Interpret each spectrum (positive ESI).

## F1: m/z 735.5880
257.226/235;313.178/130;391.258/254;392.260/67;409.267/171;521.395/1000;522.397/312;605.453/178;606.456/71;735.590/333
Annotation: Ion formula probably C43H79N2O7+. Confidence 0.70. RT = 17.9 min.
Peak assignments: 735.590 = C43H79N2O7+ (precursor); 605.453 = C35H61N2O6+; 521.395 = C30H53N2O5+; 409.267 = C22H37N2O5+; 257.226 = C19H29+

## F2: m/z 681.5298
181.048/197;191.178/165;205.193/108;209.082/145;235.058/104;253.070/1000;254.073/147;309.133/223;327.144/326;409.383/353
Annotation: Ion formula probably C40H73O8+. This ion alone may not settle the call. Confidence 0.80. RT = 18.3 min.
Peak assignments: 327.144 = C16H23O7+; 309.133 = C16H21O6+; 253.070 = C12H13O6+; 235.058 = C12H11O5+; 209.082 = C11H13O4+; 205.193 = C15H25+; 191.178 = C14H23+; 181.048 = C9H9O4+

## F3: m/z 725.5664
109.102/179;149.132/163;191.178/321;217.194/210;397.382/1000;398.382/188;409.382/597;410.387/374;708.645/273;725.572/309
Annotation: Small ions: 109.102 C8H13+. RT = 17.9 min

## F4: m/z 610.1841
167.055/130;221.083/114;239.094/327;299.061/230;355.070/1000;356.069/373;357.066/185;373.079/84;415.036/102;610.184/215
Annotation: Likely siloxane background ion. Confidence 0.95. RT = 18.3 min

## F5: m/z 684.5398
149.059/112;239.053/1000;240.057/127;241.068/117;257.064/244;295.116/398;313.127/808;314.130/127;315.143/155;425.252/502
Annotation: Ion formula probably C39H74NO8+. RT = 17.8 min.
Peak assignments: 315.143 = C15H23O7+; 313.127 = C15H21O7+; 295.116 = C15H19O6+; 257.064 = C11H13O7+; 241.068 = C11H13O6+; 239.053 = C11H11O6+; 149.059 = C9H9O2+

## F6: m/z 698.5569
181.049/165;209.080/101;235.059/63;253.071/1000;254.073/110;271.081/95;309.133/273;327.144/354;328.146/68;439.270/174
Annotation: C40H76NO8+; most likely C40H72O8 as [M+NH4]+. No structure assigned. Confidence 0.85. RT = 18.3 min.
Peak assignments: 327.144 = C16H23O7+; 309.133 = C16H21O6+; 271.081 = C12H15O7+; 253.071 = C12H13O6+; 235.059 = C12H11O5+; 209.080 = C11H13O4+; 181.049 = C9H9O4+

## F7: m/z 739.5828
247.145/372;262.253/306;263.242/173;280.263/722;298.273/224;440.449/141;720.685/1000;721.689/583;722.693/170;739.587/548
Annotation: Ion formula probably C42H79N2O8+. This ion alone may not settle the call. RT = 18.3 min

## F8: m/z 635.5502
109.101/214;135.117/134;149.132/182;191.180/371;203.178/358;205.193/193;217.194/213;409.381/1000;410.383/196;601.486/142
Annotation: Tentative formulas, best first: C42H71N2O2+, score 0.09. Small ions: 135.117 C10H15+. RT = 18.2 min

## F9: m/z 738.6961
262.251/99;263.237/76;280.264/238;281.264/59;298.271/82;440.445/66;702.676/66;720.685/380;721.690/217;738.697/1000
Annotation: C46H92NO5+; most likely C46H91NO5 as [M+H]+. No structure assigned. Confidence 0.84. RT = 18.1 min.
Peak assignments: 738.697 = C46H92NO5+ (precursor); 720.685 = C46H90NO4+ (H2O lost); 702.676 = C46H88NO3+ (2 H2O lost); 440.445 = C28H58NO2+; 298.271 = C18H36NO2+; 280.264 = C18H34NO+; 263.237 = C18H31O+; 262.251 = C18H32N+

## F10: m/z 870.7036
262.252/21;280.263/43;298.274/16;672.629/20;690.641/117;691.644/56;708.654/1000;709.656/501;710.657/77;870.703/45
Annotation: C50H96NO10+; most likely C50H95NO10 as [M+H]+. No structure assigned. Confidence 0.78. RT = 18.2 min.
Peak assignments: 870.703 = C50H96NO10+ (precursor); 708.654 = C44H86NO5+; 690.641 = C44H84NO4+; 280.263 = C18H34NO+

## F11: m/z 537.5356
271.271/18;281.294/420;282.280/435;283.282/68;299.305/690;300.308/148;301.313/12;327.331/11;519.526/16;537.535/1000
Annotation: Tentatively N-[2-(hexadecanoylamino)ethyl]hexadecanamide, CCCCCCCCCCCCCCCC(=O)NCCNC(=O)CCCCCCCCCCCCCCC or a related isomer (C34H68N2O2, [M+H]+). Likely class: Fatty Acyls. Confidence 0.67. RT = 17.9 min.
Peak assignments: 537.535 = C34H69N2O2+ (precursor); 299.305 = C18H39N2O+; 282.280 = C18H36NO+; 281.294 = C18H37N2+
Chance of each structure for C34H68N2O2 [M+H]+: N-[2-(hexadecanoylamino)ethyl]hexadecanamide, CCCCCCCCCCCCCCCC(=O)NCCNC(=O)CCCCCCCCCCCCCCC (67%); other (33%)

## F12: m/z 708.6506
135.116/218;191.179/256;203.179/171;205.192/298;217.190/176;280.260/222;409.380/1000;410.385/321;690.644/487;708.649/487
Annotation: Ion formula probably C48H84NO2+. What was isolated is the M+2 isotope of that ion. Confidence 0.67. RT = 18.2 min

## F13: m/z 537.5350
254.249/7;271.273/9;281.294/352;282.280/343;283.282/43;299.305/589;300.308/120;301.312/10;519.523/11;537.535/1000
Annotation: Tentatively N-[2-(hexadecanoylamino)ethyl]hexadecanamide, CCCCCCCCCCCCCCCC(=O)NCCNC(=O)CCCCCCCCCCCCCCC or a related isomer (C34H68N2O2, [M+H]+). Confidence 0.66. RT = 17.9 min.
Peak assignments: 537.535 = C34H69N2O2+ (precursor); 299.305 = C18H39N2O+; 282.280 = C18H36NO+; 281.294 = C18H37N2+
Chance of each structure for C34H68N2O2 [M+H]+: N-[2-(hexadecanoylamino)ethyl]hexadecanamide, CCCCCCCCCCCCCCCC(=O)NCCNC(=O)CCCCCCCCCCCCCCC (66%); other (34%)

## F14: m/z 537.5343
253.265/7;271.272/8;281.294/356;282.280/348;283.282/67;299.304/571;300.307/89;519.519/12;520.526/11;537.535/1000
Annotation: Tentatively N-[2-(hexadecanoylamino)ethyl]hexadecanamide, CCCCCCCCCCCCCCCC(=O)NCCNC(=O)CCCCCCCCCCCCCCC or a related isomer (C34H68N2O2, [M+H]+). Likely class: Fatty Acyls. Confidence 0.67. RT = 17.8 min.
Peak assignments: 537.535 = C34H69N2O2+ (precursor); 299.304 = C18H39N2O+; 282.280 = C18H36NO+; 281.294 = C18H37N2+
Chance of each structure for C34H68N2O2 [M+H]+: N-[2-(hexadecanoylamino)ethyl]hexadecanamide, CCCCCCCCCCCCCCCC(=O)NCCNC(=O)CCCCCCCCCCCCCCC (67%); other (33%)

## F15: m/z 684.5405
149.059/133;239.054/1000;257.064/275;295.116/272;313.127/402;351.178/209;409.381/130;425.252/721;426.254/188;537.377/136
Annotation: Ion formula probably C39H74NO8+. Confidence 0.65. RT = 17.8 min.
Peak assignments: 351.178 = C19H27O6+; 313.127 = C15H21O7+; 295.116 = C15H19O6+; 257.064 = C11H13O7+; 239.054 = C11H11O6+; 149.059 = C9H9O2+

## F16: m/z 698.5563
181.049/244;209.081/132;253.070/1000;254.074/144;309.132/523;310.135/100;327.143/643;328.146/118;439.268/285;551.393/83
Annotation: C40H76NO8+; most likely C40H72O8 as [M+NH4]+. No structure assigned. Confidence 0.85. RT = 18.2 min.
Peak assignments: 327.143 = C16H23O7+; 309.132 = C16H21O6+; 253.070 = C12H13O6+; 209.081 = C11H13O4+; 181.049 = C9H9O4+

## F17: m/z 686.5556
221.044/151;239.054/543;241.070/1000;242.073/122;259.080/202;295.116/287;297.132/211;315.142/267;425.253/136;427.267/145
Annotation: Ion formula probably C39H76NO8+. Confidence 0.59. RT = 18.0 min.
Peak assignments: 315.142 = C15H23O7+; 297.132 = C15H21O6+; 295.116 = C15H19O6+; 259.080 = C11H15O7+; 241.070 = C11H13O6+; 239.054 = C11H11O6+; 221.044 = C11H9O5+

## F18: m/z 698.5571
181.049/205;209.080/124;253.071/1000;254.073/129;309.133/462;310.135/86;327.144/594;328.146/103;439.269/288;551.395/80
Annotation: C40H76NO8+; most likely C40H72O8 as [M+NH4]+. No structure assigned. Confidence 0.85. RT = 18.2 min.
Peak assignments: 327.144 = C16H23O7+; 309.133 = C16H21O6+; 253.071 = C12H13O6+; 209.080 = C11H13O4+; 181.049 = C9H9O4+

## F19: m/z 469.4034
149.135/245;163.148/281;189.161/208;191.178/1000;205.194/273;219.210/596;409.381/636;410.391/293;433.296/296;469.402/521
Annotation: C32H53O2+; most likely C32H52O2 as [M+H]+. No structure assigned. Likely class: Prenol lipids. Confidence 0.73. RT = 18.2 min.
Peak assignments: 469.402 = C32H53O2+ (precursor); 409.381 = C30H49+ (C2H4O2 lost); 219.210 = C16H27+; 205.194 = C15H25+; 191.178 = C14H23+; 163.148 = C12H19+
Chance of each structure for C32H52O2 [M+H]+: beta-amyrin acetate, CC(=O)OC1CCC2(C)C(CCC3(C)C2CC=C2C4CC(C)(C)CCC4(C)CCC23C)C1(C)C (7%); CC(=O)OC1CCC2(C)C(CCC3(C)C2CC=C2C4C(C)C(C)CCC4(C)CCC23C)C1(C)C (7%); other (86%)

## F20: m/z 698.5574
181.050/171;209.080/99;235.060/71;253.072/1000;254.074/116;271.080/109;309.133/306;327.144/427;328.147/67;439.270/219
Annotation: C40H76NO8+; most likely C40H72O8 as [M+NH4]+. No structure assigned. Confidence 0.85. RT = 18.3 min.
Peak assignments: 327.144 = C16H23O7+; 309.133 = C16H21O6+; 271.080 = C12H15O7+; 253.072 = C12H13O6+; 235.060 = C12H11O5+; 209.080 = C11H13O4+; 181.050 = C9H9O4+

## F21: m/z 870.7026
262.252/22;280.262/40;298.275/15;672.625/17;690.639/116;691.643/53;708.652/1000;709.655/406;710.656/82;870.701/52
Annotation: C50H96NO10+; most likely C50H95NO10 as [M+H]+. No structure assigned. Confidence 0.78. RT = 18.2 min.
Peak assignments: 870.701 = C50H96NO10+ (precursor); 708.652 = C44H86NO5+; 690.639 = C44H84NO4+

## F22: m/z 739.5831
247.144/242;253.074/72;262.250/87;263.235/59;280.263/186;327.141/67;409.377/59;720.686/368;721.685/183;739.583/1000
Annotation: Ion formula probably C42H79N2O8+. This ion alone may not settle the call. Confidence 0.80. RT = 18.3 min.
Peak assignments: 739.583 = C42H79N2O8+ (precursor); 409.377 = C25H49N2O2+; 280.263 = C18H34NO+; 262.250 = C18H32N+; 247.144 = C14H19N2O2+

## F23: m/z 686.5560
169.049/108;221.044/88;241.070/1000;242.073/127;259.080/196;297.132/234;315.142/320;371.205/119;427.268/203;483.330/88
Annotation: Ion formula probably C39H76NO8+. Confidence 0.59. RT = 18.0 min.
Peak assignments: 371.205 = C19H31O7+; 315.142 = C15H23O7+; 297.132 = C15H21O6+; 259.080 = C11H15O7+; 241.070 = C11H13O6+; 221.044 = C11H9O5+; 169.049 = C8H9O4+

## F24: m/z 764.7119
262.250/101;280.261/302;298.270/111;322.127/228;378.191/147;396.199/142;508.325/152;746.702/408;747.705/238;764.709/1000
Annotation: Ion formula probably C48H94NO5+. Confidence 0.64. RT = 18.0 min.
Peak assignments: 764.709 = C48H94NO5+ (precursor); 746.702 = C48H92NO4+ (H2O lost); 280.261 = C18H34NO+; 262.250 = C18H32N+

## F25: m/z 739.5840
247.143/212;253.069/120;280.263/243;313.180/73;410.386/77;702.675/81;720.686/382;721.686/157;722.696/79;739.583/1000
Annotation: Ion formula probably C42H79N2O8+. This ion alone may not settle the call. Confidence 0.80. RT = 18.3 min.
Peak assignments: 739.583 = C42H79N2O8+ (precursor); 313.180 = C20H25O3+; 280.263 = C18H34NO+; 247.143 = C14H19N2O2+

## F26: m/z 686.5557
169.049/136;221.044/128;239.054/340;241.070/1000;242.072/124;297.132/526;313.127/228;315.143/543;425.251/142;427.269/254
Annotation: Ion formula probably C39H76NO8+. Confidence 0.59. RT = 17.9 min.
Peak assignments: 315.143 = C15H23O7+; 313.127 = C15H21O7+; 297.132 = C15H21O6+; 241.070 = C11H13O6+; 239.054 = C11H11O6+; 221.044 = C11H9O5+; 169.049 = C8H9O4+

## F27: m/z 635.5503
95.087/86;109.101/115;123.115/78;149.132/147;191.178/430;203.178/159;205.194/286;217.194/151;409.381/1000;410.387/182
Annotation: Tentative formulas, best first: C47H71+, score 0.09. Small ions: 95.087 C7H11+. RT = 18.0 min

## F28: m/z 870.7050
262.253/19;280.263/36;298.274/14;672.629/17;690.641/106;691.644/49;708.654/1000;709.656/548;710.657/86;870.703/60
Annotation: C50H96NO10+; most likely C50H95NO10 as [M+H]+. No structure assigned. Confidence 0.78. RT = 18.2 min.
Peak assignments: 870.703 = C50H96NO10+ (precursor); 708.654 = C44H86NO5+; 690.641 = C44H84NO4+

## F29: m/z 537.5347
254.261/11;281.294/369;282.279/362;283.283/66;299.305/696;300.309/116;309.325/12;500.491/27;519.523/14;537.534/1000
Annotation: Tentatively N-[2-(hexadecanoylamino)ethyl]hexadecanamide, CCCCCCCCCCCCCCCC(=O)NCCNC(=O)CCCCCCCCCCCCCCC or a related isomer (C34H68N2O2, [M+H]+). Confidence 0.66. RT = 18.0 min.
Peak assignments: 537.534 = C34H69N2O2+ (precursor); 299.305 = C18H39N2O+; 282.279 = C18H36NO+; 281.294 = C18H37N2+
Chance of each structure for C34H68N2O2 [M+H]+: N-[2-(hexadecanoylamino)ethyl]hexadecanamide, CCCCCCCCCCCCCCCC(=O)NCCNC(=O)CCCCCCCCCCCCCCC (66%); other (34%)

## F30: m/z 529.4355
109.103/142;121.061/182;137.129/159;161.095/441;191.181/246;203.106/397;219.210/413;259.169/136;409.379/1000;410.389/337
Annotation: Tentative formulas, best first: C33H57N2O3+, score 0.31. Small ions: 109.103 C8H13+. RT = 18.1 min

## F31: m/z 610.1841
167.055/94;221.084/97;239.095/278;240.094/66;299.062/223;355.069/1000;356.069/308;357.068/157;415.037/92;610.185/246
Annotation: Likely siloxane background ion. Confidence 0.95. RT = 18.3 min

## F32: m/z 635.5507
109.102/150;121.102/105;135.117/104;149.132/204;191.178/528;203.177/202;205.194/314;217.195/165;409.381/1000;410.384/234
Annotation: Ion formula probably C40H73O5+. What was isolated is the M+2 isotope of that ion. Confidence 0.78. RT = 18.0 min

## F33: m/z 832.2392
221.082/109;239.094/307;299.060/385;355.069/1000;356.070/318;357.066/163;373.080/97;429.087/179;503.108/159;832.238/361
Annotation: Likely siloxane background ion. Confidence 0.95. RT = 17.8 min

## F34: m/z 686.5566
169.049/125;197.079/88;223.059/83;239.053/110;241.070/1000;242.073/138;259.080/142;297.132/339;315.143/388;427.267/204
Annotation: Ion formula probably C39H76NO8+. Confidence 0.59. RT = 17.9 min.
Peak assignments: 315.143 = C15H23O7+; 297.132 = C15H21O6+; 259.080 = C11H15O7+; 241.070 = C11H13O6+; 239.053 = C11H11O6+; 223.059 = C11H11O5+; 197.079 = C10H13O4+; 169.049 = C8H9O4+

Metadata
Species: Euphorbia segetalis
Mass spectrometer: Maxis II q-TOF
Preparation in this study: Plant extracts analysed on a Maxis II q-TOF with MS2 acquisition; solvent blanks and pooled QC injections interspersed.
Material: stem
Data set: Various plant parts
